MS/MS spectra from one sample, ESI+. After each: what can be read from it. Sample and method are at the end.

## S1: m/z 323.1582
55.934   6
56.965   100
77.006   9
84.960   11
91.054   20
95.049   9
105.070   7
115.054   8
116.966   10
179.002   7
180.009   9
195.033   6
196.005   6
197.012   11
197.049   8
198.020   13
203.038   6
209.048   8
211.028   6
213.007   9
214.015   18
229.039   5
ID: The ion is C14H24N2NaO5+. This scan alone may not settle the call. Some main peaks are unassigned, so the spectrum may be mixed. Energy setting: 80.

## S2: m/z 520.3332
56.965   8
87.044   12 = C4H7O2+
87.899   6
89.060   100 = C4H9O2+ (piece *CCOCCO)
178.226   20
216.228   6
299.954   5
364.940   6
506.101   5
ID: [M+NH4]+ of C22H46O12, probably undecaethylene glycol, OCCOCCOCCOCCOCCOCCOCCOCCOCCOCCOCCO. Energy setting: 80.
Chance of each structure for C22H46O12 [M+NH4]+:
- undecaethylene glycol, OCCOCCOCCOCCOCCOCCOCCOCCOCCOCCOCCO, p=0.83
- none of these, p=0.17

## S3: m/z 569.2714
56.049   4 = C3H6N+
56.965   7
67.054   4 = C5H7+
81.070   6 = C6H9+
84.081   100 = C5H10N+
95.086   11 = C7H11+
105.070   5 = C8H9+
123.080   15 = C8H11O+
130.086   6 = C6H12NO2+
151.075   61 = C9H11O2+
178.229   11
180.138   5 = C11H18NO+
ID: Ion C27H41N2O11+, likely [M+H]+ of C27H40N2O11; structure open. This scan alone may not settle the call. Energy setting: 80.

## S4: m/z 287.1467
56.965   32
79.054   8 = C6H7+
81.070   8 = C6H9+
84.960   34
91.054   18 = C7H7+
105.070   15 = C8H9+
107.085   10 = C8H11+
117.070   11 = C9H9+
119.002   8
119.085   9 = C9H11+
128.062   8
129.070   8 = C10H9+
131.049   10 = C9H7O+
131.085   15 = C10H11+
141.070   8 = C11H9+
143.086   9 = C11H11+
157.101   9 = C12H13+
159.080   11 = C11H11O+
171.081   9
185.096   14
188.896   8
215.125   100 = C9H20NaO4+
ID: Ion C12H24NaO6+, likely [M+Na]+ of C12H24O6; structure open. Class: Carboxylic acids and derivatives. This scan alone may not settle the call. Energy setting: 50.
Chance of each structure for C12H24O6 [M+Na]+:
- 3-[2-[2-(2-propoxyethoxy)ethoxy]ethoxy]propanoic acid, CCCOCCOCCOCCOCCC(=O)O, p=0.26
- none of these, p=0.74

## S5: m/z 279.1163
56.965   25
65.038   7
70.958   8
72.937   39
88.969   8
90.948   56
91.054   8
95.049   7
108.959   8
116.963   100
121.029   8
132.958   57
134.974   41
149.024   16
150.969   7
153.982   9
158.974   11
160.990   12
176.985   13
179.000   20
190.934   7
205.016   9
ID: Small ions: 95.049 C6H7O+, 91.054 C7H7+, 65.038 C5H5+. Energy setting: 80.

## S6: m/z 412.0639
93.070   12 = C7H9+
95.049   5 = C6H7O+
110.072   15 = C5H8N3+
114.066   7 = C4H8N3O+
120.081   36 = C8H10N+
121.089   10
136.076   88 = C8H10NO+
150.092   10 = C9H12NO+
151.040   6 = C8H7O3+
151.050   22 = C7H7N2O2+
151.099   100 = C9H13NO+•
156.077   6 = C6H10N3O2+
168.102   23 = C9H14NO2+
182.064   86 = C9H12NOS+
299.127   9
ID: Ion C16H18N3O6S2+, likely [M+H]+ of C16H17N3O6S2; structure open. Energy setting: 50.

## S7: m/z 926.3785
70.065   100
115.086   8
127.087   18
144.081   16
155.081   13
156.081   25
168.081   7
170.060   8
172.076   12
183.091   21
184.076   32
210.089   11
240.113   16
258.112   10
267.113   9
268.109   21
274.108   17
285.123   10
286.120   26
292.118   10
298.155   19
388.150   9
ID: Small ions: 156.081 C11H10N+, 155.081 C7H11N2O2+, 144.081 C10H10N+, 127.087 C6H11N2O+, 115.086 C5H11N2O+, 70.065 C4H8N+. Commonly read as 70.065 (proline immonium), though other structures fit. Energy setting: 40.

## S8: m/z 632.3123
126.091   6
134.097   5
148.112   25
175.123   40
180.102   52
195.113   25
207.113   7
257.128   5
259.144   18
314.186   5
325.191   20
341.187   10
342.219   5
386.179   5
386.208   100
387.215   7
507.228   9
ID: Small ions: 148.112 C10H14N+, 134.097 C9H12N+, 126.091 C7H12NO+. Energy setting: 40.

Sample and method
Organism listed for the study: Homo sapiens
Data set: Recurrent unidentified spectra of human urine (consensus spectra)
